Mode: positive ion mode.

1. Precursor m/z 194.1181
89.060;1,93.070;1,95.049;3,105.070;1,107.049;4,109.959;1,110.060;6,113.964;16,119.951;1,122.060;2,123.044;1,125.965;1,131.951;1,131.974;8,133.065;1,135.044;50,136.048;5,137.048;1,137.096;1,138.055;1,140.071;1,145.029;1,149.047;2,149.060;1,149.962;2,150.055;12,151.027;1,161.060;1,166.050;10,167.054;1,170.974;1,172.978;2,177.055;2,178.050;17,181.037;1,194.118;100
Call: Likely formula C11H15NO2 ([M+H]+, ion C11H16NO2+). Retention 177 s.
Peaks: m/z 194.118 C11H16NO2+ precursor; m/z 150.055 C8H8NO2+ (C3H8 lost); m/z 135.044 C8H7O2+ (C3H9N lost); m/z 110.060 C6H8NO+ (C5H8O lost); m/z 107.049 C7H7O+ (C4H9NO lost); m/z 95.049 C6H7O+ (C5H9NO lost)

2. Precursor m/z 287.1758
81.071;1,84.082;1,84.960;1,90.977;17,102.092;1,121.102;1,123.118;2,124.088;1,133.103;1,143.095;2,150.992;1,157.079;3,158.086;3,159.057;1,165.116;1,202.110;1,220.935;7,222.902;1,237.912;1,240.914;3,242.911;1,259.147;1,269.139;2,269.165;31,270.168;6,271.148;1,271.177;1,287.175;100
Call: Ion formula probably C17H23N2O2+. A better scan would help confirm this. Retention 179 s.
Peaks: m/z 287.175 C17H23N2O2+ precursor; m/z 269.165 C17H21N2O+ (H2O lost); m/z 123.118 C9H15+

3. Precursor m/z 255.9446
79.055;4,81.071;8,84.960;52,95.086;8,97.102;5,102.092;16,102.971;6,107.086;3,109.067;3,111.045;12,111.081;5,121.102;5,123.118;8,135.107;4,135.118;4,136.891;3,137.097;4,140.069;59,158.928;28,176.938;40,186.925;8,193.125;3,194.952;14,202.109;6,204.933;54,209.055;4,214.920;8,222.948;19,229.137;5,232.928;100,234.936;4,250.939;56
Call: Likely inorganic or metal-containing ion. Retention 180 s.

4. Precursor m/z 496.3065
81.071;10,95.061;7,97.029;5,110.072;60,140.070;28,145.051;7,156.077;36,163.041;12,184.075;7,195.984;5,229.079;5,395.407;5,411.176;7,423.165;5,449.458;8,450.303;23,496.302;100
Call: Ion formula probably C23H47NO8P+. A better scan would help confirm this. Retention 180 s.
Peaks: m/z 496.302 C23H47NO8P+ precursor; m/z 184.075 C12H10NO+; m/z 145.051 C6H9O4+; m/z 140.070 C7H10NO2+; m/z 97.029 C5H5O2+; m/z 81.071 C6H9+

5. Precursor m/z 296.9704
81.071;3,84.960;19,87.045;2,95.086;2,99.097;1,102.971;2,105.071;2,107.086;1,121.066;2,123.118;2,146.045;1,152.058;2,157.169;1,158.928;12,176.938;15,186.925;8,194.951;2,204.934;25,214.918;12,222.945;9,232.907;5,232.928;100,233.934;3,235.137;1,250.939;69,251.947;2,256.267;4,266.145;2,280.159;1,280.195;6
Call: Likely inorganic or metal-containing ion. Retention 181 s.

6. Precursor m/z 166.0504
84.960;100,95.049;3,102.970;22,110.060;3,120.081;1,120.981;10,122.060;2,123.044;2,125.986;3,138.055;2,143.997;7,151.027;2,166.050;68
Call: Probably not a sample metabolite as such: calcium adduct ion, CaC2H12N3O3+. Retention 181 s.

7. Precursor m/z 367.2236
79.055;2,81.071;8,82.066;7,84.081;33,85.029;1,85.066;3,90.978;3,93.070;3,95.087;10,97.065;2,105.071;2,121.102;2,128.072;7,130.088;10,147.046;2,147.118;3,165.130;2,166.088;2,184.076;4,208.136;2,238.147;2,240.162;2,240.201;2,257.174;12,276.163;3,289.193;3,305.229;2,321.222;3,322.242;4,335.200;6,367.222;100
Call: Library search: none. Formula: undetermined. Small ions: 147.118 C11H15+, 128.072 C6H10NO2+, 121.102 C9H13+, 95.087 C7H11+, 93.070 C7H9+, 85.066 C5H9O+, 84.081 C5H10N+, 82.066 C5H8N+, 81.071 C6H9+, 79.055 C6H7+. Retention 181 s.

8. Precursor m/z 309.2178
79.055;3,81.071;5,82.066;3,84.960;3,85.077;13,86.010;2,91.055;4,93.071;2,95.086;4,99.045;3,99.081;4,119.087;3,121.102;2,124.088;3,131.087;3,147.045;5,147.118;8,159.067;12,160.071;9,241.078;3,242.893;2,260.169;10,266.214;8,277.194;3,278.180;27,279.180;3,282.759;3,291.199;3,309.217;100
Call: Ion formula probably C17H29N2O3+. A better scan would help confirm this. Retention 182 s.

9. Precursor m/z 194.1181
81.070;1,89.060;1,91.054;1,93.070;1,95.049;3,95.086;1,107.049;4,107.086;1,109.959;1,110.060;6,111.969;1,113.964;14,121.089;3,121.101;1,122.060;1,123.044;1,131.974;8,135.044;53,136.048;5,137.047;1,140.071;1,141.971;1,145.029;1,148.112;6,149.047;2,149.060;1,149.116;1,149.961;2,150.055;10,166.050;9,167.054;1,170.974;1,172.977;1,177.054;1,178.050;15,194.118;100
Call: Likely formula C11H15NO2 ([M+H]+, ion C11H16NO2+). Retention 183 s.
Peaks: m/z 194.118 C11H16NO2+ precursor; m/z 150.055 C8H8NO2+ (C3H8 lost); m/z 148.112 C10H14N+ (CH2O2 lost); m/z 135.044 C8H7O2+ (C3H9N lost); m/z 110.060 C6H8NO+ (C5H8O lost); m/z 107.049 C7H7O+ (C4H9NO lost); m/z 95.049 C6H7O+ (C5H9NO lost)

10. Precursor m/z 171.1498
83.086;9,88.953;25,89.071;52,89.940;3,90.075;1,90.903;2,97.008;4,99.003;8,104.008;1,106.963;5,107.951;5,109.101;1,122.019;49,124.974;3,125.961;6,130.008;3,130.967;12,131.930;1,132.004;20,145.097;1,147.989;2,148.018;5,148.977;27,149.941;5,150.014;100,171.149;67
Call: Ion formula probably C9H19N2O+. This spectrum alone may not be enough to confirm it. Some main peaks are unassigned, so the spectrum may be mixed. Retention 183 s.

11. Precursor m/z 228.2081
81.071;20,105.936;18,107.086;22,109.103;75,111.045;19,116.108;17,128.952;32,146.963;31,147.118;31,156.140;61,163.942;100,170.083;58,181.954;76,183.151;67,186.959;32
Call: Ion formula probably C12H26N3O+. A better scan would help confirm this. Retention 183 s.

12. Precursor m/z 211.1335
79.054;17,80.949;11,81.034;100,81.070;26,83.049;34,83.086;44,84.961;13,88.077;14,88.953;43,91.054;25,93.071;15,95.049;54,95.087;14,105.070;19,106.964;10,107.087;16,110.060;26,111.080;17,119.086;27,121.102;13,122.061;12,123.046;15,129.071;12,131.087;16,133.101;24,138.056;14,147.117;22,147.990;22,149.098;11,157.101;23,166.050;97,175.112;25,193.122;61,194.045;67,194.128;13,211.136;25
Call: Tentatively 2-furan-octanoic acid, O=C(O)CCCCCCCc1ccco1 (C12H18O3, [M+H]+). Retention 184 s.
Chance of each structure for C12H18O3 [M+H]+: 0.52 2-furan-octanoic acid, O=C(O)CCCCCCCc1ccco1; 0.48 none of these
Peaks: m/z 193.122 C12H17O2+ (H2O lost); m/z 175.112 C12H15O+ (2 H2O lost); m/z 157.101 C12H13+ (3 H2O lost); m/z 147.117 C11H15+ (CH2O2 + H2O lost); m/z 133.101 C10H13+ (C2H6O3 lost); m/z 121.102 C9H13+ (C3H6O3 lost); m/z 119.086 C9H11+ (C3H8O3 lost); m/z 111.080 C7H11O+; m/z 107.087 C8H11+; m/z 105.070 C8H9+; m/z 95.087 C7H11+; m/z 95.049 C6H7O+; m/z 93.071 C7H9+; m/z 91.054 C7H7+; m/z 83.086 C6H11+; m/z 83.049 C5H7O+; m/z 81.070 C6H9+; m/z 81.034 C5H5O+; m/z 79.054 C6H7+

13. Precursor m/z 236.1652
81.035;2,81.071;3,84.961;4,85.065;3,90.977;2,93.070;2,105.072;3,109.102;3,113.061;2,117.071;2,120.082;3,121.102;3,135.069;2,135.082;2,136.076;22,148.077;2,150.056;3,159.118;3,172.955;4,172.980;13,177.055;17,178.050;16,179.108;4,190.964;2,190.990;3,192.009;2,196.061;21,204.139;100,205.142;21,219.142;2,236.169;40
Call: Likely formula C14H21NO2 ([M+H]+, ion C14H22NO2+). Retention 185 s.
Peaks: m/z 204.139 C13H18NO+ (CH4O lost); m/z 136.076 C8H10NO+

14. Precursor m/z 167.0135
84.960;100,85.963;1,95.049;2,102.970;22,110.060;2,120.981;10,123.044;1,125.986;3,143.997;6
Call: Likely inorganic or metal-containing ion. Retention 185 s.

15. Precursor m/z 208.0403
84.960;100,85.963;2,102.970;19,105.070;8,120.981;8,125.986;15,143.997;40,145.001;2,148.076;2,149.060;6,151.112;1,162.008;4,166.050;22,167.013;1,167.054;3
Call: Probably not a sample metabolite as such: calcium adduct ion, CaC7H10N3O2+. A better scan would help confirm this. Retention 185 s.

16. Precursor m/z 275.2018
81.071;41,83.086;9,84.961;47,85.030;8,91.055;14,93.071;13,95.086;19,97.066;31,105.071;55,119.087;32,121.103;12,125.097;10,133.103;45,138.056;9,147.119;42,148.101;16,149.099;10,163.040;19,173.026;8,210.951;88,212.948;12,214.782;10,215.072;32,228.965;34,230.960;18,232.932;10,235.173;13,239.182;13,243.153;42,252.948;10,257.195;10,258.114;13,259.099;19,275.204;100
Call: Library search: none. Formula: undetermined. Small ions: 125.097 C8H13O+, 119.087 C9H11+, 105.071 C8H9+, 97.066 C6H9O+, 95.086 C7H11+, 93.071 C7H9+, 91.055 C7H7+, 83.086 C6H11+, 81.071 C6H9+. Retention 187 s.

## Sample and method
Sample origin: Zea mays
Instrument: Q-Exactive
Preparation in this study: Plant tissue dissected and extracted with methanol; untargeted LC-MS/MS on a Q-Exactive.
Treatment: untreated control
Material: corn plant tissue
Extract: methanol
Data set: Corn-Bacillus Interaction V
